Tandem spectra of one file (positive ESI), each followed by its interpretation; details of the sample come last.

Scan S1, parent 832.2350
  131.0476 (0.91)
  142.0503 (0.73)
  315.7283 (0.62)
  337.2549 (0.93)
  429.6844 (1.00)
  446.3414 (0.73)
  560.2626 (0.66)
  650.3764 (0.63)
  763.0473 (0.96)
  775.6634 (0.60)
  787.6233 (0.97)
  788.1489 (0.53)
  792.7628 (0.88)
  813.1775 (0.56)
Likely siloxane background ion. This scan alone may not settle the call. (p = 0.93) The spectrum may be mixed. Retention time: 10.8 min. Collision energy 15.

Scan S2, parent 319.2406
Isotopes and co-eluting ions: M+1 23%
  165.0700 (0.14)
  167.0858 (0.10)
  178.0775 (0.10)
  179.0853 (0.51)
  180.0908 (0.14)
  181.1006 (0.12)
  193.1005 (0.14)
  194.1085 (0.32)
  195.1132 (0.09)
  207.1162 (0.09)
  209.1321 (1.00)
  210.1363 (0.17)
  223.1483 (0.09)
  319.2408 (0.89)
Tentative formulas, best first: C24H31+ 0.81. If C24H31+: fragments: 223.1483 C17H19+, 209.1321 C16H17+, 207.1162 C16H15+, 193.1005 C15H13+, 181.1006 C14H13+, 179.0853 C14H11+, 167.0858 C13H11+, 165.0700 C13H9+. Retention time: 10.9 min. Collision energy 15.

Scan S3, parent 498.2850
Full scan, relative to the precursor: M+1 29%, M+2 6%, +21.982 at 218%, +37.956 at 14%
  126.0224 (0.55) <C2H8NO3S+>
  145.0889 (0.36) <C10H11N+•>
  159.1161 (0.23) <C12H15+>
  183.1172 (0.17) <C14H15+>
  185.1311 (0.26)
  199.1468 (0.25)
  203.0633 (1.00)
  209.1329 (0.22) <C16H17+>
  246.7834 (0.16)
  277.1578 (0.45)
  319.2412 (0.55) <C24H31+ (loss of C2H13NO6S)>
  337.2516 (0.43) <C24H33O+ (loss of C2H11NO5S)>
  380.2921 (0.28) <C23H40O4+•>
  462.2650 (0.30)
Composition C26H44NO6S+; not identified further. Class: Steroids and steroid derivatives. (p = 0.91). Retention time: 11.0 min. Collision energy 15.

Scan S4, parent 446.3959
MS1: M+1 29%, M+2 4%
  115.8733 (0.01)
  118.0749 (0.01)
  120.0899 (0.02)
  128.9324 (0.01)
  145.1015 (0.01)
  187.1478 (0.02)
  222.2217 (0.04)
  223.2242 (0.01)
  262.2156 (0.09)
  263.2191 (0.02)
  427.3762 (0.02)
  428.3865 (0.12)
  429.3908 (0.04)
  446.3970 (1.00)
Best ion formula, uncertain: C29H52NO2+. This scan alone may not settle the call. Retention time: 11.0 min. Collision energy 15.

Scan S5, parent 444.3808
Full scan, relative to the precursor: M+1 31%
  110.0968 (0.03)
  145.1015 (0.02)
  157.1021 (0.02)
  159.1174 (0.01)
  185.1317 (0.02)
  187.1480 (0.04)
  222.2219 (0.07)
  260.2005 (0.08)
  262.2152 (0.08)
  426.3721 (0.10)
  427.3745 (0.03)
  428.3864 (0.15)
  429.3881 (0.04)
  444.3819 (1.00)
Mass differences fit H2O to 426.3721. Small ions: 159.1174 C12H15+, 157.1021 C12H13+, 145.1015 C11H13+, 110.0968 C7H12N+. Retention time: 11.0 min. Collision energy 15.

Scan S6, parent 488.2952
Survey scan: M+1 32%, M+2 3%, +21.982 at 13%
  119.0872 (0.03)
  133.1011 (0.03) <C10H13+>
  145.1017 (0.04) <C11H13+>
  159.1163 (0.03) <C12H15+>
  171.1161 (0.03) <C13H15+>
  173.1337 (0.04) <C13H17+>
  185.1317 (0.04) <C14H17+>
  187.1507 (0.04)
  199.1475 (0.03) <C15H19+>
  413.2650 (0.14) <C24H38NaO4+ (loss of C2H5NO2)>
  414.2691 (0.04)
  470.2854 (0.21)
  471.2931 (0.06)
  488.2957 (1.00) <C26H43NNaO6+ (precursor)>
Best ion formula, uncertain: C26H43NNaO6+. Class: Steroids and steroid derivatives. (p = 0.80). Retention time: 11.1 min. Collision energy 15.

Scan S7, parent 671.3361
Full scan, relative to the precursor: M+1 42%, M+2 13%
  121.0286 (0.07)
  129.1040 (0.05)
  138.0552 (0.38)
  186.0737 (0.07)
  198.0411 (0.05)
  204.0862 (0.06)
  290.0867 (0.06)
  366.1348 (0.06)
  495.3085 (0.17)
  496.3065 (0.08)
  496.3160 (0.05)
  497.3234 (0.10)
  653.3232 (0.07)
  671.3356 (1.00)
Mass differences fit C6H8O6 to 495.3085. Retention time: 11.2 min. Collision energy 15.

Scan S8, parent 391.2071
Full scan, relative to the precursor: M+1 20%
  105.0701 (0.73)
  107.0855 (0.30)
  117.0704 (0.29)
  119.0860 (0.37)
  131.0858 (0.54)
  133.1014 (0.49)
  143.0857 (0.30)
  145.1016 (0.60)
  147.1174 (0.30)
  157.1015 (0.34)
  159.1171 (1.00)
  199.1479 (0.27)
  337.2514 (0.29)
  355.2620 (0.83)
Small ions: 159.1171 C12H15+, 157.1015 C12H13+, 147.1174 C11H15+, 145.1016 C11H13+, 143.0857 C11H11+, 133.1014 C10H13+, 131.0858 C10H11+, 119.0860 C9H11+, 117.0704 C9H9+, 107.0855 C8H11+, 105.0701 C8H9+. Retention time: 11.2 min. Collision energy 15.

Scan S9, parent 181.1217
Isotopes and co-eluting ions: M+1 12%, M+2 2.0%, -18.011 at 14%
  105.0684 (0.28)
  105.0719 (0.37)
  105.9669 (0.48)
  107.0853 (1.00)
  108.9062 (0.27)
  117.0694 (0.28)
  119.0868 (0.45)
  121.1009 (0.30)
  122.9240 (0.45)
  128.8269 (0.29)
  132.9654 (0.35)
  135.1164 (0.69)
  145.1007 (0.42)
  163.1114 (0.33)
Composition C11H17O2+; not identified further. Much of the strong signal is not assigned to this ion. Retention time: 11.3 min. Collision energy 15.

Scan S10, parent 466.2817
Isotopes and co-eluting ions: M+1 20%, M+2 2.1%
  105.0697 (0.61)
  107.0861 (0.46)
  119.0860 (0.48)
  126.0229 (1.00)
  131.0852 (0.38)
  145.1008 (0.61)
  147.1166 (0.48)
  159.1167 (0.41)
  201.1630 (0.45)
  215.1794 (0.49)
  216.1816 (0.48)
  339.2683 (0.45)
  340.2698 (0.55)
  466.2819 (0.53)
Small ions: 159.1167 C12H15+, 147.1166 C11H15+, 145.1008 C11H13+, 131.0852 C10H11+, 119.0860 C9H11+, 107.0861 C8H11+, 105.0697 C8H9+. Retention time: 11.4 min. Collision energy 15.

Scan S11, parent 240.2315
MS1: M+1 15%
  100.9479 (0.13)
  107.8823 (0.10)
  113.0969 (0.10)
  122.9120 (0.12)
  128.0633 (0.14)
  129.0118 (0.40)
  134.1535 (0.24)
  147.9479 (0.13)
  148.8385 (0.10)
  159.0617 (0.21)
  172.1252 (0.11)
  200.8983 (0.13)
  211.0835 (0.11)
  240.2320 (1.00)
Composition C15H30NO+; not identified further. This scan alone may not settle the call. Much of the strong signal is not assigned to this ion. Retention time: 11.4 min. Collision energy 15.

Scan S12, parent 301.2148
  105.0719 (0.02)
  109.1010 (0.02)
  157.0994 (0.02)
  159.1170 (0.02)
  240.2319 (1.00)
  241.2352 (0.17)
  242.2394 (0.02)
Composition C20H29O2+; not identified further. This scan alone may not settle the call. Much of the strong signal is not assigned to this ion. The spectrum may be mixed. Retention time: 11.4 min. Collision energy 15.

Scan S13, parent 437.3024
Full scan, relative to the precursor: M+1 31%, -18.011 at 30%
  105.0700 (0.61) <C8H9+>
  119.0855 (0.81) <C9H11+>
  133.1018 (0.43) <C10H13+>
  145.1015 (0.61) <C11H13+>
  147.1171 (0.34) <C11H15+>
  159.1169 (0.55) <C12H15+>
  161.1314 (0.33)
  171.1171 (0.34) <C13H15+>
  173.1320 (0.46) <C13H17+>
  175.1472 (0.46)
  187.1486 (1.00) <C14H19+>
  199.1482 (0.33) <C15H19+>
  437.2975 (0.44)
  437.3073 (0.54) <C29H41O3+ (precursor)>
Best ion formula, uncertain: C29H41O3+. (p = 0.86). Retention time: 11.5 min. Collision energy 15.

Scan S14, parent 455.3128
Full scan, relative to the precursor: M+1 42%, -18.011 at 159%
  105.0704 (0.85) <C8H9+>
  119.0861 (0.89) <C9H11+>
  123.0819 (0.47)
  131.0873 (0.59)
  133.1014 (0.82) <C10H13+>
  143.0863 (0.49) <C11H11+>
  145.0993 (0.49)
  157.1026 (0.46)
  159.1167 (1.00) <C12H15+>
  171.1174 (0.89) <C13H15+>
  173.1315 (0.74)
  185.1313 (0.59)
  187.1485 (0.76) <C14H19+>
  455.3147 (0.86) <C29H43O4+ (precursor)>
Best ion formula, uncertain: C29H43O4+. (p = 0.85). Retention time: 11.5 min. Collision energy 15.

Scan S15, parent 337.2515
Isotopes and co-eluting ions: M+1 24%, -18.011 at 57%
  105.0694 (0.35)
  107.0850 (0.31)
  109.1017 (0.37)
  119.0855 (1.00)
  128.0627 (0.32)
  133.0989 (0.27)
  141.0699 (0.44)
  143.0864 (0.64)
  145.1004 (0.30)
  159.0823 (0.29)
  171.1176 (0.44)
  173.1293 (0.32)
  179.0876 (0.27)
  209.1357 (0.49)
Best ion formula, uncertain: C24H33O+. This ion alone may not settle the call. Retention time: 11.6 min. Collision energy 15.

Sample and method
Acquired on: Waters SYNAPT G2-S
